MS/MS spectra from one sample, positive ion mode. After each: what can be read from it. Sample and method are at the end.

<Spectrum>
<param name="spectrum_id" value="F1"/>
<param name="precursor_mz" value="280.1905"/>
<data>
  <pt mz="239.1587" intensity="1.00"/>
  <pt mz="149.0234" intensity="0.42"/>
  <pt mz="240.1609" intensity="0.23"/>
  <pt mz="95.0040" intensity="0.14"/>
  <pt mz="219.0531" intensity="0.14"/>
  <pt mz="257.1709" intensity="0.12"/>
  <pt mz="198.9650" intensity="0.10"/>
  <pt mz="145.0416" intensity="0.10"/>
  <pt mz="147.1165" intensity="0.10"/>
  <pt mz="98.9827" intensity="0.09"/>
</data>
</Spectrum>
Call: Low-mass fragments fit 147.1165 C11H15+. RT 6.9 min.

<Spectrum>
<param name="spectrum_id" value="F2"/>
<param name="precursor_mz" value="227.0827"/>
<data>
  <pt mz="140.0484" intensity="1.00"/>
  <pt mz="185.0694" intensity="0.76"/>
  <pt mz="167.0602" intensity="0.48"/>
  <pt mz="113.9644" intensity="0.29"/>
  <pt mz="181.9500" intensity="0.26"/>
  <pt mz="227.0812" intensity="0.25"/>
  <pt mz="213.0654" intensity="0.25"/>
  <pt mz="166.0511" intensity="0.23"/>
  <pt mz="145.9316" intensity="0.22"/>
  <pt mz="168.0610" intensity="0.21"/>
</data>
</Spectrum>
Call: C13H11N2O2+; most likely C13H10N2O2 as [M+H]+. No structure assigned. Confidence 0.90. RT 4.2 min.
Assigned peaks: 140.0484: C10H6N+ (C3H5NO2 lost) | 166.0511: C11H6N2+• | 167.0602: C11H7N2+ (C2H4O2 lost) | 185.0694: C11H9N2O+ (C2H2O lost) | 213.0654: C12H9N2O2+ (CH2 lost) | 227.0812: C13H11N2O2+ precursor
Candidates for C13H10N2O2 [M+H]+, with the chance of each: methyl 9H-pyrido[3,4-b]indole-3-carboxylate, COC(=O)c1cc2c(cn1)[nH]c1ccccc12 0.34 | COC(=O)c1nccc2c1[nH]c1ccccc12 0.08 | not listed 0.58

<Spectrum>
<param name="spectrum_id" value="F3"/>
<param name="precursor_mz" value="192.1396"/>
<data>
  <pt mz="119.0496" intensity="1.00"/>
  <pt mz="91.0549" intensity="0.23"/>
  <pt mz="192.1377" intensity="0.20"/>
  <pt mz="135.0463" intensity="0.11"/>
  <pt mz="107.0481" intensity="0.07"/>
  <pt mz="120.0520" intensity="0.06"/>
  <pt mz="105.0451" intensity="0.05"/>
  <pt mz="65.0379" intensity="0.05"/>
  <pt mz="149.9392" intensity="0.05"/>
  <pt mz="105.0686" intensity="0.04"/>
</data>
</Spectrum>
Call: The ion is C12H18NO+. Likely class: Benzene and substituted derivatives. This scan alone may not settle the call. Confidence 0.98. RT 5.7 min.
Assigned peaks: 65.0379: C5H5+ | 91.0549: C7H7+ | 105.0686: C8H9+ (C4H9NO lost) | 107.0481: C7H7O+ (C5H11N lost) | 119.0496: C8H7O+ (C4H11N lost) | 192.1377: C12H18NO+ precursor

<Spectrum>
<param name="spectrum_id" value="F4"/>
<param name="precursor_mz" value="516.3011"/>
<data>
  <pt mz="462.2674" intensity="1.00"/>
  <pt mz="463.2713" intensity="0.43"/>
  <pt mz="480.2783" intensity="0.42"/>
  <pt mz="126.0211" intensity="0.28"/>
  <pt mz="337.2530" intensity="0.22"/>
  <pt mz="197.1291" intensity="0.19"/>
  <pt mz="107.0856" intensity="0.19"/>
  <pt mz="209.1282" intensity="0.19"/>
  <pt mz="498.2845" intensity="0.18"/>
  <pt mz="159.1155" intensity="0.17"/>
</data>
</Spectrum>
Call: Tentative composition C26H46NO7S+. Likely class: Steroids and steroid derivatives. Confidence 0.78. RT 4.7 min.
Assigned peaks: 107.0856: C8H11+ | 126.0211: C2H8NO3S+ | 159.1155: C12H15+ | 462.2674: C26H40NO4S+ (3 H2O lost) | 480.2783: C26H42NO5S+ (2 H2O lost) | 498.2845: C26H44NO6S+ (H2O lost)

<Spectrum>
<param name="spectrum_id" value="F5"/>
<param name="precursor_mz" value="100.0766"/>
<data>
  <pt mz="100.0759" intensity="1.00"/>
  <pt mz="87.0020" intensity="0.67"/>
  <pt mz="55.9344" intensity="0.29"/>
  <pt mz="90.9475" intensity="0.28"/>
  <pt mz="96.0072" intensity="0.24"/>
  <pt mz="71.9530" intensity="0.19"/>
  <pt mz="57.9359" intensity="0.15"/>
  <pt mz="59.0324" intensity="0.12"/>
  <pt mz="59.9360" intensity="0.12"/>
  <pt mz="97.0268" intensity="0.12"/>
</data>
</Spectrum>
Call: Tentative composition C5H10NO+. Much of the strong signal is not assigned to this ion. RT 9.0 min.

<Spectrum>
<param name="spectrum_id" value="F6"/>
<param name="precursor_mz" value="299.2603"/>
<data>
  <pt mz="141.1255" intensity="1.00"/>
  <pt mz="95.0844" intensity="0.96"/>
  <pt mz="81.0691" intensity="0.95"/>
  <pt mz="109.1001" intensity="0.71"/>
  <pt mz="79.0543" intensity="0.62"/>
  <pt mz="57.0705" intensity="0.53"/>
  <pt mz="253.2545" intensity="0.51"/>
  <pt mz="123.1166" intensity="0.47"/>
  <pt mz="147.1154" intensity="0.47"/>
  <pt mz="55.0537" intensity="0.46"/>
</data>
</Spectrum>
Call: The ion is C18H35O3+. Likely class: Fatty Acyls. Confidence 1.00. RT 9.8 min.
Assigned peaks: 55.0537: C4H7+ | 57.0705: C4H9+ | 79.0543: C6H7+ | 81.0691: C6H9+ | 95.0844: C7H11+ | 109.1001: C8H13+ | 123.1166: C9H15+ | 147.1154: C11H15+

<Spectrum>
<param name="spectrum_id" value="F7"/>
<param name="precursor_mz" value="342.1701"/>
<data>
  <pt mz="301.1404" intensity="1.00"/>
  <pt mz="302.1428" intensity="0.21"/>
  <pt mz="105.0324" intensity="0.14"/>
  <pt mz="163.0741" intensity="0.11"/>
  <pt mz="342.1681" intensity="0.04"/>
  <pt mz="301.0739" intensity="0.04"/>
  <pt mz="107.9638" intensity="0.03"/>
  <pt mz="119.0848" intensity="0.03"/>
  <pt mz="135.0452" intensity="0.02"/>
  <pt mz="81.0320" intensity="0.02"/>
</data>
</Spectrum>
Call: Tentative composition C18H25NNaO4+. This ion alone may not settle the call. Confidence 0.87. RT 9.0 min.
Assigned peaks: 105.0324: C7H5O+ | 163.0741: C10H11O2+ | 342.1681: C18H25NNaO4+ precursor

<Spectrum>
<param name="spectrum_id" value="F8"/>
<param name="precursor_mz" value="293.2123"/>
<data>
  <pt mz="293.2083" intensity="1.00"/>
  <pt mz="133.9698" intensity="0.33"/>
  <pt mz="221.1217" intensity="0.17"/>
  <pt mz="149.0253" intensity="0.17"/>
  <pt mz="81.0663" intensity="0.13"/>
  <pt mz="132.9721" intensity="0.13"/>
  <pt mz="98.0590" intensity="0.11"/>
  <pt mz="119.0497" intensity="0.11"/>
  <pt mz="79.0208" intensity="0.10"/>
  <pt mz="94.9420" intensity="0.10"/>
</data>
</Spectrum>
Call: Unknown. RT 7.3 min.

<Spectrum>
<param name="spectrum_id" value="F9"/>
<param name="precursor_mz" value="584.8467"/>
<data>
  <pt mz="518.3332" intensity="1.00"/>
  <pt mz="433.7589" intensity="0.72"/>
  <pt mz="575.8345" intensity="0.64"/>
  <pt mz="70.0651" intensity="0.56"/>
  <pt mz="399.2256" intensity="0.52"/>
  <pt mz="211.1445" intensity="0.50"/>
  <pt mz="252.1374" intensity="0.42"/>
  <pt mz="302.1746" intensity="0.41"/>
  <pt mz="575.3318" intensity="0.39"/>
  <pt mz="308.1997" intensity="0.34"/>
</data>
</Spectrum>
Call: Low-mass fragments fit 70.0651 C4H8N+. RT 4.0 min.

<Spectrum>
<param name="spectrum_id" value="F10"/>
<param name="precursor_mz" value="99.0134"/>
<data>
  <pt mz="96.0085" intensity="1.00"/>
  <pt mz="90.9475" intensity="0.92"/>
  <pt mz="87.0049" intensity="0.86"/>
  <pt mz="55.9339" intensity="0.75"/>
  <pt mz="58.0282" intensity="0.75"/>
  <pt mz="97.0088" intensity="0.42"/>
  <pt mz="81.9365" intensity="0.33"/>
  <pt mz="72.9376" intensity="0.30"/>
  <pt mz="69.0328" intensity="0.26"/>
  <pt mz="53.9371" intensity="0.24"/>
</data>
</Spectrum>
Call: Not annotated. RT 8.1 min.

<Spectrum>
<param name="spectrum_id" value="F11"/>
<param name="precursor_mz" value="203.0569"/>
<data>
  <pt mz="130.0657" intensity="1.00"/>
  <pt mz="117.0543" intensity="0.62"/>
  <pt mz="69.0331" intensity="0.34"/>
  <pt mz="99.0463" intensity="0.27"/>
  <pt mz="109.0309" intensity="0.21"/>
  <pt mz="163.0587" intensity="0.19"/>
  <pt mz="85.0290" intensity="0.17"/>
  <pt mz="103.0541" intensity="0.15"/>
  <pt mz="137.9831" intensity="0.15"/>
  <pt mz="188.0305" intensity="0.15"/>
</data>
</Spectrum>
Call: Precursor loses C3H2O3 to 117.0543. Low-mass fragments fit 130.0657 C9H8N+, 85.0290 C4H5O2+. RT 4.0 min.

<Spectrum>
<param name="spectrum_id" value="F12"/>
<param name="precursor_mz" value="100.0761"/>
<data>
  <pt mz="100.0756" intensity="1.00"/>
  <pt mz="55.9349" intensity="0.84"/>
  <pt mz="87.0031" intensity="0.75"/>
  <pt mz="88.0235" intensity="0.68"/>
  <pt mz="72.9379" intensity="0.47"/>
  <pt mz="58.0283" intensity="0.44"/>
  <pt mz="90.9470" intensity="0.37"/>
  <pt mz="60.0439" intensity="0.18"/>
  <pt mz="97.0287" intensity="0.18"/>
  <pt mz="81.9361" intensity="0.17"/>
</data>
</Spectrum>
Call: Precursor loses C3H6 to 58.0283. Low-mass fragments fit 60.0439 C2H6NO+, 58.0283 C2H4NO+. RT 6.3 min.

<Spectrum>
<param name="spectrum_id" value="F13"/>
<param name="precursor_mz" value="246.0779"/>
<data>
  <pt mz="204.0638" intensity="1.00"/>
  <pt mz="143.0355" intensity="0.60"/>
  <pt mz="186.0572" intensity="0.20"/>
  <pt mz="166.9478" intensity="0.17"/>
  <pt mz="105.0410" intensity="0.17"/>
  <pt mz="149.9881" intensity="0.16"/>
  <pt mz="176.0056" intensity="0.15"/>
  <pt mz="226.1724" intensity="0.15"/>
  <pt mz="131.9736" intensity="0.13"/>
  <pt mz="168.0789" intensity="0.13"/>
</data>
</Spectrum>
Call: C13H12NO4+; most likely C13H11NO4 as [M+H]+. No structure assigned. RT 5.6 min.

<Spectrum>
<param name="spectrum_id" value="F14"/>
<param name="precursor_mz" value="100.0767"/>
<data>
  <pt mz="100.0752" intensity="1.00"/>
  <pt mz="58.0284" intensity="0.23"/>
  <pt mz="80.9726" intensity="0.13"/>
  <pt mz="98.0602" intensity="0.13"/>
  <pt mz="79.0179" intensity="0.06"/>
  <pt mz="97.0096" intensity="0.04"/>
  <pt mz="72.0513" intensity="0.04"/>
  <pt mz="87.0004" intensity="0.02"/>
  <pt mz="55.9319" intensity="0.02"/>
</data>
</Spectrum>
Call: C5H10NO+; most likely C5H9NO as [M+H]+. No structure assigned. RT 10.0 min.

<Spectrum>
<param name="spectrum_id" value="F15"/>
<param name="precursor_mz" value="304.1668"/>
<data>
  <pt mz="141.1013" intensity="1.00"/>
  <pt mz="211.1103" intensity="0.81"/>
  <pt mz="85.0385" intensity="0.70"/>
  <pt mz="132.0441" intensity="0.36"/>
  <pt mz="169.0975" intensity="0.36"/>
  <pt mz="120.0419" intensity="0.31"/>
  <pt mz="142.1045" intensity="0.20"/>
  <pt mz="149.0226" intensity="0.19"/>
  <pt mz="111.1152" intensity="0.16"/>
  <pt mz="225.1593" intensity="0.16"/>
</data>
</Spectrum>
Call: Tentative composition C16H22N3O3+. This scan alone may not settle the call. Confidence 0.53. RT 4.0 min.
Assigned peaks: 85.0385: C3H5N2O+ | 132.0441: C8H6NO+ | 141.1013: C7H13N2O+ | 149.0226: C8H5O3+ | 169.0975: C8H13N2O2+ | 211.1103: C15H15O+ (CH7N3O2 lost)

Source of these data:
Mass spectrometer: Xevo G2 Q-Tof
Study design: Saprobic Stachybotrys fungi isolated from semi-arid regions of Brazil were cultured with different additives, likely to induce spirolactam/spirolactone metabolites. Each treatment has a matching blank (medium) sample.
Run type: medium control
Data set: Stachybotrys at
